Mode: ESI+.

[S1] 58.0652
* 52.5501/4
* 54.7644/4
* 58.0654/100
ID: Composition C3H8N+; not identified further. A better scan would help confirm this. The spectrum may be mixed. Observed at 360 s. Energy setting: 40.

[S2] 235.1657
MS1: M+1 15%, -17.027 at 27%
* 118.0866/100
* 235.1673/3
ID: Best ion formula, uncertain: C10H23N2O4+. Confidence 0.83. Observed at 361 s. Energy setting: 40.
Annotated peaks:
- 118.0866: C5H12NO2+ (loss of C5H11NO2)
- 235.1673: C10H23N2O4+ precursor

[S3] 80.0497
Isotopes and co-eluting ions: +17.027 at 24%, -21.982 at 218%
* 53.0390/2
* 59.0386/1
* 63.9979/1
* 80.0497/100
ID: Composition C5H6N+; not identified further. Observed at 360 s. Energy setting: 40.

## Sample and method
Mass spectrometer: Thermo Q Exactive HF-X Orbitrap
Run type: pooled QC
Method: positive ion data-dependent MS/MS
Sample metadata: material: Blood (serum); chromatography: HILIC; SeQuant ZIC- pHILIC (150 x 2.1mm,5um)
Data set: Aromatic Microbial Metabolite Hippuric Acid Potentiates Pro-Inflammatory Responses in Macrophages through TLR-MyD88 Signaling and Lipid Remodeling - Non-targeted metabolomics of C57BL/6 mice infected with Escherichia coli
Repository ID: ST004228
